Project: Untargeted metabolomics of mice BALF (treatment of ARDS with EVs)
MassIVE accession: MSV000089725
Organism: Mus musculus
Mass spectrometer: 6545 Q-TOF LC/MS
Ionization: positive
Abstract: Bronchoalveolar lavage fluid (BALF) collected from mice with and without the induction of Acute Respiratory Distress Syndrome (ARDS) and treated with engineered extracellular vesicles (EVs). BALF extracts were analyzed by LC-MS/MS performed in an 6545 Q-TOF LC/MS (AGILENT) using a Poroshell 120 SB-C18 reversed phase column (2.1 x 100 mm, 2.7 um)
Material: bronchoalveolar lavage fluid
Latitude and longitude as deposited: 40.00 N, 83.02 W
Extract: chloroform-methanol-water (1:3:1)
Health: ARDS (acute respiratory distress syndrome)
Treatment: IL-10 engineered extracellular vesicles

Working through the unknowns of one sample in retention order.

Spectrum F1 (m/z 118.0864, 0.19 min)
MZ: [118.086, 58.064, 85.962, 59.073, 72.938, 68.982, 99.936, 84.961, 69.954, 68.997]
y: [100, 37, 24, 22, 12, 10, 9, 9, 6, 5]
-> Composition C5H12NO2+; not identified further.

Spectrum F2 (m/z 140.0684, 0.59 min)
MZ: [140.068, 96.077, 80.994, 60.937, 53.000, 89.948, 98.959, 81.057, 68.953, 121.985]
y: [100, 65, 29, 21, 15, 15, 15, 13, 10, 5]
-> Ion formula probably C5H11NNaO2+. Confidence 0.84.

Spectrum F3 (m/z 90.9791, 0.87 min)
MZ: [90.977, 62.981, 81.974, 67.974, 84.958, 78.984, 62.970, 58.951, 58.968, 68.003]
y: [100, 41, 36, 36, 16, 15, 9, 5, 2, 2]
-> Likely inorganic or metal-containing ion. Confidence 0.80.

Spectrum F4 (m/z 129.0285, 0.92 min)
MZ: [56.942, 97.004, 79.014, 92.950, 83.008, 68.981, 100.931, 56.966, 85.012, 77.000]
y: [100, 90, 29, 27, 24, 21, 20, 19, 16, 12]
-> Likely inorganic or metal-containing ion. This scan alone may not settle the call. Confidence 0.76.

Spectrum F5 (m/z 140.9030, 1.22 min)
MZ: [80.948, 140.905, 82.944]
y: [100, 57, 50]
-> Composition CHCl3Na+; not identified further.

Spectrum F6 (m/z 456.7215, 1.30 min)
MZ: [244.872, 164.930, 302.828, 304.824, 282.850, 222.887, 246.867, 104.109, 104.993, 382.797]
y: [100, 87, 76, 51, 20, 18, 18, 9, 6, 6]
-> Likely inorganic or metal-containing ion. Confidence 0.80.

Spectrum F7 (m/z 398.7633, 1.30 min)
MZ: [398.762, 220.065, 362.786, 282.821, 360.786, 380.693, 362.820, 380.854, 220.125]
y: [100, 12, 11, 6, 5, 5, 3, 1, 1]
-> Likely inorganic or metal-containing ion. This scan alone may not settle the call. Confidence 0.66.

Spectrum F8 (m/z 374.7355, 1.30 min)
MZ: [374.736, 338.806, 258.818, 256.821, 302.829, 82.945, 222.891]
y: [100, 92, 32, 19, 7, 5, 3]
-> Likely inorganic or metal-containing ion. Confidence 0.80.

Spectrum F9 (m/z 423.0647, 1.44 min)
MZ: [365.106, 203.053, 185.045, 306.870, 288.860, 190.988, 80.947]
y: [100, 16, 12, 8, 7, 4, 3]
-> Likely metal adduct ion. Confidence 0.55.

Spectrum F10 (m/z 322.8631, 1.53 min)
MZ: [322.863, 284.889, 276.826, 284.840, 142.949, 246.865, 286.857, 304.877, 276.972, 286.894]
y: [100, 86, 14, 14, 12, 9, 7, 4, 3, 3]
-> Likely inorganic or metal-containing ion. Confidence 0.80.

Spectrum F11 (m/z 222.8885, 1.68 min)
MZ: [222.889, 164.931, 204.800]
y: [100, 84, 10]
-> Likely inorganic or metal-containing ion. This scan alone may not settle the call. Confidence 0.73.

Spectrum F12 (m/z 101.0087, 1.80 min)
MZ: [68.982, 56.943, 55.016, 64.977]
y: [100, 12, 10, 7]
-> Likely inorganic or metal-containing ion. Confidence 0.80.

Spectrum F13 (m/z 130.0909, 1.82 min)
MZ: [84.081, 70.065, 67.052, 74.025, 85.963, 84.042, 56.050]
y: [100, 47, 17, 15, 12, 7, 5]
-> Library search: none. No formula scored well.

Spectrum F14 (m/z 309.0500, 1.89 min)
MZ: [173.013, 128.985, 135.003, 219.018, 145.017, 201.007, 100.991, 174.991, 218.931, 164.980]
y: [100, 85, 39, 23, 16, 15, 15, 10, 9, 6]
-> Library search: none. Ranked ion formulas (unconfirmed): C9H14N2O8P+ (75% of fragment height). Mass differences fit C6H12O6 to 128.985.

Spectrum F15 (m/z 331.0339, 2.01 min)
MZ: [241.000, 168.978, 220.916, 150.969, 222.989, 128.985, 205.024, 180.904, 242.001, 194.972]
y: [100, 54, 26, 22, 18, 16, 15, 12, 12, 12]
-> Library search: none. No formula scored well. Mass differences fit C6H12O6 to 150.969.

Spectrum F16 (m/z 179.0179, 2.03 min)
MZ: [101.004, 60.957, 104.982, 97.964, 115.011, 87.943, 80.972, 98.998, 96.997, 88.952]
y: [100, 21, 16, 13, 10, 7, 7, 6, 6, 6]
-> Likely Dimethyl sulfoxide, C[S+](C)[O-] (C2H6OS, [2M+Na]+). Another ion of the same compound would help confirm this. Confidence 0.71.

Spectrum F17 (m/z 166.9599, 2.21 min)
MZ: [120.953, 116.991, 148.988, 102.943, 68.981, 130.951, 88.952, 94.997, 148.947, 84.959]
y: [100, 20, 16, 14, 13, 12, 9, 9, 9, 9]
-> Likely inorganic or metal-containing ion. Confidence 0.80.

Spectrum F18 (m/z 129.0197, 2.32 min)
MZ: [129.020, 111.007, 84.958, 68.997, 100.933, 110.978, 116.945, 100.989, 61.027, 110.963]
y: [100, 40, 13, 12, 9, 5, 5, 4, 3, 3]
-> Ion C5H5O4+, likely [M+H]+ of C5H4O4; structure open. Confidence 0.86.
Chance of each structure for C5H4O4 [M+H]+: O=c1cc(O)occ1O (in silico): 15%; 4,6-dihydroxypyran-2-one, O=c1cc(O)cc(O)o1: 7%; other: 78%

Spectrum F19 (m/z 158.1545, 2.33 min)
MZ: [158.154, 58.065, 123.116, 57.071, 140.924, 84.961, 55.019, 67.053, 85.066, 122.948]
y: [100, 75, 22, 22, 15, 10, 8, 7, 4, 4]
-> [M+H]+ of C9H19NO; best candidate, uncertain: 2,2,6,6-Tetramethyl-4-piperidinol, CC1(C)CC(O)CC(C)(C)N1. Likely class: Piperidines. Confidence 0.59.
Chance of each structure for C9H19NO [M+H]+: 2,2,6,6-Tetramethyl-4-piperidinol, CC1(C)CC(O)CC(C)(C)N1: 59%; 2,2,5,6-tetramethylpiperidin-4-ol, CC1NC(C)(C)CC(O)C1C: 3%; other: 38%

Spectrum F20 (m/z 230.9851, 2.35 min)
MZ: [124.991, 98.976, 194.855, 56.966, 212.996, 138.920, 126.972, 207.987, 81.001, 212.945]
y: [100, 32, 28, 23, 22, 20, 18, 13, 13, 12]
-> Likely inorganic or metal-containing ion. This scan alone may not settle the call. Confidence 0.70.

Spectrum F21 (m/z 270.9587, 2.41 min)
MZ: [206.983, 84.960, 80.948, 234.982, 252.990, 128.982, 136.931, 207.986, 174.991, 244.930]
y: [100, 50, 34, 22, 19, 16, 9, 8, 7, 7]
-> Likely inorganic or metal-containing ion. Confidence 0.80.

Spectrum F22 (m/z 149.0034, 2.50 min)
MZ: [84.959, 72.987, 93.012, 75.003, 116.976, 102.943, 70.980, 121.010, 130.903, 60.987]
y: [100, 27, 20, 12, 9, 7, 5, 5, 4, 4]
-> Likely inorganic or metal-containing ion. Confidence 0.80.

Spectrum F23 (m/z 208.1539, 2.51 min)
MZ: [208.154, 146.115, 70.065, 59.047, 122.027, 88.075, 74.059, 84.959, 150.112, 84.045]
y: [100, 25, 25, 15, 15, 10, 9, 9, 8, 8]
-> Ion formula probably C9H22NO4+. This scan alone may not settle the call.

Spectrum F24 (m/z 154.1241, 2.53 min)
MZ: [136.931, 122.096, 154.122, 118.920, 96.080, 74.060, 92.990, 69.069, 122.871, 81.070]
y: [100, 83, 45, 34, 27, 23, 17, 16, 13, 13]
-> Ion formula probably C9H16NO+.

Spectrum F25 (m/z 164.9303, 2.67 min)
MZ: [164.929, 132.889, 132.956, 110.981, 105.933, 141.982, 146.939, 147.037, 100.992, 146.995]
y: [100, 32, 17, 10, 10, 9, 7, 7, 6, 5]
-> Likely inorganic or metal-containing ion. This scan alone may not settle the call. Confidence 0.54.

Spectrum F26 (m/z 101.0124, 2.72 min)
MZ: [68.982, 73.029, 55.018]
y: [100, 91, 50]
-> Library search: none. No formula scored well.

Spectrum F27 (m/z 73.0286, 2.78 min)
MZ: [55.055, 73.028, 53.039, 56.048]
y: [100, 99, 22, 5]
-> Ion C3H5O2+, likely [M+H]+ of C3H4O2; structure open. Some main peaks are unassigned, so the spectrum may be mixed.

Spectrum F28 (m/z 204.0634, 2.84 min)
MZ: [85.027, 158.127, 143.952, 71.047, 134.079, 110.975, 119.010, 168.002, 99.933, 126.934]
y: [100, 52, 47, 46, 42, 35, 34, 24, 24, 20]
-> Composition C9H11NNaO3+; not identified further. Another ion of the same compound would help confirm this. Some main peaks are unassigned, so the spectrum may be mixed.

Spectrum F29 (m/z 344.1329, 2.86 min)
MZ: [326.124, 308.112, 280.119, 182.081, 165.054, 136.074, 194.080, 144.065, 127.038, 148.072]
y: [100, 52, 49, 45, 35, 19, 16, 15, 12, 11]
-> [M+H]+ of C15H21NO8; probably N-Fructosyl tyrosine, O=C(O)C(Cc1ccc(O)cc1)NCC1(O)OC(CO)C(O)C1O or a near isomer. Likely class: Carboxylic acids and derivatives. Confidence 0.84.
Chance of each structure for C15H21NO8 [M+H]+: N-Fructosyl tyrosine, O=C(O)C(Cc1ccc(O)cc1)NCC1(O)OC(CO)C(O)C1O: 26%; N-(1-deoxy-fructopyranos-1-yl)-tyrosine betaine, O=C(O)C(Cc1ccc(O)cc1)NCC1(O)OCC(O)C(O)C1O: 15%; O=C(O)C(Cc1ccc(O)cc1)NCC(=O)C(O)C(O)C(O)CO: 3%; other: 56%

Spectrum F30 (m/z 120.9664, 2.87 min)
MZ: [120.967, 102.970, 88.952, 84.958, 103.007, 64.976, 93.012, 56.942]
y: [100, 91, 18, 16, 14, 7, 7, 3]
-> Likely inorganic or metal-containing ion. Confidence 0.80.

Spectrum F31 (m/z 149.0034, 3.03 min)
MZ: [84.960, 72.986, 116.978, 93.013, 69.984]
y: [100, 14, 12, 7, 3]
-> Likely inorganic or metal-containing ion. Confidence 0.80.

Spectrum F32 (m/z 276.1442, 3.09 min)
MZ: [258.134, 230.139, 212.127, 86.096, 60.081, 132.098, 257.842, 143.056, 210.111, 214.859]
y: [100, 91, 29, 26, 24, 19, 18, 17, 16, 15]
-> Ion C12H22NO6+, likely [M+H]+ of C12H21NO6; structure open. Likely class: Carboxylic acids and derivatives. Confidence 0.76.

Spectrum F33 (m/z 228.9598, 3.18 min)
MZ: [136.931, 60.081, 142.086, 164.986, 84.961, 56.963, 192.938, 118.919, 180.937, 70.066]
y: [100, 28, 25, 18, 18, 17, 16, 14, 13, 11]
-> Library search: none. No formula scored well. Mass differences fit 2 H2O to 192.938.

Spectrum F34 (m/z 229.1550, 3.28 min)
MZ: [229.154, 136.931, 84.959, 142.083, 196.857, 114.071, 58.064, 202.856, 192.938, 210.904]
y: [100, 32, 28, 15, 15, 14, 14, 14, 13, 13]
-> Ion formula probably C11H21N2O3+. The call may need more than this one scan. Some main peaks are unassigned, so the spectrum may be mixed.
